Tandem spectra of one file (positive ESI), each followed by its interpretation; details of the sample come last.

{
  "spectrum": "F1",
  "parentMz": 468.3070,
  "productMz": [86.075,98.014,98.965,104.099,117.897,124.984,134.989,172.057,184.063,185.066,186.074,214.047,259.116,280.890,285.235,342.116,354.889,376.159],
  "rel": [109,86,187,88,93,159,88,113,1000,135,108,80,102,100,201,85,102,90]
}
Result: Tentative composition C22H47NO7P+. This scan alone may not settle the call. Much of the strong signal is not assigned to this ion. Eluted at 6.0 min.

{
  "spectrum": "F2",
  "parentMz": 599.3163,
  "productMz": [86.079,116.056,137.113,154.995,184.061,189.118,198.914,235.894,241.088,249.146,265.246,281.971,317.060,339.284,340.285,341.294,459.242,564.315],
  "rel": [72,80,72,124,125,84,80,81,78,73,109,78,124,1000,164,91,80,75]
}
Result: Tentative composition C27H52O12P+. This scan alone may not settle the call. Eluted at 6.8 min.

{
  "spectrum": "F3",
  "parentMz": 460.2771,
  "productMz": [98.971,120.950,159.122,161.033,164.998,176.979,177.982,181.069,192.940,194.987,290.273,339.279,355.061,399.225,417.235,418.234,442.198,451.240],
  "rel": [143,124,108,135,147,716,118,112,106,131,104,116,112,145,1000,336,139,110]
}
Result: The ion is C21H44NNaO6P+. This scan alone may not settle the call. Eluted at 6.9 min.

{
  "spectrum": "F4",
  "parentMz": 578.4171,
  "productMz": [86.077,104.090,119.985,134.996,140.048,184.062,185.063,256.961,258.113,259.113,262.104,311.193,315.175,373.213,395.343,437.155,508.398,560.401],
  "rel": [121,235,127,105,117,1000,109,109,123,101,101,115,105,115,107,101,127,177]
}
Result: Tentative composition C30H61NO7P+. This scan alone may not settle the call. Eluted at 8.3 min.

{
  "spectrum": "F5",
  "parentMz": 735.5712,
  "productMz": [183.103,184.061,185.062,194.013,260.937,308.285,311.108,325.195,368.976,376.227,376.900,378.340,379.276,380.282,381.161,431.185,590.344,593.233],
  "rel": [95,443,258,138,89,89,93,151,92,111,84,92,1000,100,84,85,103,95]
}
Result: Tentative composition C42H80NaO8+. This scan alone may not settle the call. Much of the strong signal is not assigned to this ion. Eluted at 8.6 min.

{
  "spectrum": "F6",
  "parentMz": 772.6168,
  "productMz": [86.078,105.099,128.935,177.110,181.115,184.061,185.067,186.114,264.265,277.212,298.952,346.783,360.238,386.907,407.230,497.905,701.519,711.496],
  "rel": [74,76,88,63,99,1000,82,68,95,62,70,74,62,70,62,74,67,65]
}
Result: Tentatively the lipid PC O-36:2 (C44H86NO7P, [M+H]+). This scan alone may not settle the call. Eluted at 8.6 min.

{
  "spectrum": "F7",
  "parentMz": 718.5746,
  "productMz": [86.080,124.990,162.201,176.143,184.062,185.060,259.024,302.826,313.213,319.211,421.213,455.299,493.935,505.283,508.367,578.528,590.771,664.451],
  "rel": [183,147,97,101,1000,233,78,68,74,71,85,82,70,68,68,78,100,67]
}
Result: The ion is C40H81NO7P+. This scan alone may not settle the call. Eluted at 8.7 min.

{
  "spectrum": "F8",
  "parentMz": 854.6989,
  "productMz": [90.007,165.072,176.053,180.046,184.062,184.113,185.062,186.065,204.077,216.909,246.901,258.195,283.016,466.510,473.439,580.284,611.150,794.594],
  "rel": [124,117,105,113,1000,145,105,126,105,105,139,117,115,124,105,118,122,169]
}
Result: Tentative composition C50H97NO7P+. This scan alone may not settle the call. Eluted at 8.9 min.

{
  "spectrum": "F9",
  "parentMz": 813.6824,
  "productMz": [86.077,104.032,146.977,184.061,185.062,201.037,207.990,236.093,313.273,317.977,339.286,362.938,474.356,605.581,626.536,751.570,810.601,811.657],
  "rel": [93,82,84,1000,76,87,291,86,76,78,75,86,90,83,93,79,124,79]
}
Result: Tentative composition C47H94N2O6P+. This scan alone may not settle the call. Eluted at 9.4 min.

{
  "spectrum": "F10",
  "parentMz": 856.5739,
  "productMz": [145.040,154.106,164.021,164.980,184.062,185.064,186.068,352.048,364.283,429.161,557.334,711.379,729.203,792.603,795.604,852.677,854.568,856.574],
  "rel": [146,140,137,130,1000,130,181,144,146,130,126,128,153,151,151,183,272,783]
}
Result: The ion is C44H83NNaO13+. Another ion of the same compound would help confirm this. Eluted at 9.6 min.

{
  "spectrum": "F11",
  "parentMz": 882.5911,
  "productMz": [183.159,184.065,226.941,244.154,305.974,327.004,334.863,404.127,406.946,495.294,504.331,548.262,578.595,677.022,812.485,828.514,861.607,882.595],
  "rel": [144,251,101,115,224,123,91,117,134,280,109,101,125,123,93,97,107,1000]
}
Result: The ion is C46H85NNaO13+. Another ion of the same compound would help confirm this. Eluted at 9.7 min.

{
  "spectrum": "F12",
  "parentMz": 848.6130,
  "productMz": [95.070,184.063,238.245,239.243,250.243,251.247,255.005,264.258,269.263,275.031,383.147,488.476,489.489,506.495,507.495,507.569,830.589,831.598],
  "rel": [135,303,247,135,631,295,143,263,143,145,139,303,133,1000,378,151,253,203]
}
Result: Tentative composition C45H86NO13+. This scan alone may not settle the call. Much of the strong signal is not assigned to this ion. Eluted at 10.0 min.

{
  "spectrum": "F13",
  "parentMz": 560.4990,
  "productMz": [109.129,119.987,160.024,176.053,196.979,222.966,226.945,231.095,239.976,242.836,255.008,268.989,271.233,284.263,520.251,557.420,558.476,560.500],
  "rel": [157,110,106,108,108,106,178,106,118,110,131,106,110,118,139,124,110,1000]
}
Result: The ion is C34H67NNaO3+. Another ion of the same compound would help confirm this. Much of the strong signal is not assigned to this ion. Eluted at 12.5 min.

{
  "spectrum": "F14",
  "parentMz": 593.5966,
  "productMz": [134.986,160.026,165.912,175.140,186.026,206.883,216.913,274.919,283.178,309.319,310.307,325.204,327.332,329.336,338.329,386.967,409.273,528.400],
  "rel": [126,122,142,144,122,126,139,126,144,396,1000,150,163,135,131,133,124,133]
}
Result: Tentative composition C38H77N2O2+. This scan alone may not settle the call. Much of the strong signal is not assigned to this ion. Eluted at 13.0 min.

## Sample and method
Organism: Homo sapiens
Instrument: maXis
Study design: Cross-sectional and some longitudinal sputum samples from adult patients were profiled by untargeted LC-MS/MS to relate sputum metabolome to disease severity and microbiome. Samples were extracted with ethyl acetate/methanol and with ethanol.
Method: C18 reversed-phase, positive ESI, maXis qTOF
Material: sputum
Title: Cross Sectional CF Sputum Samples
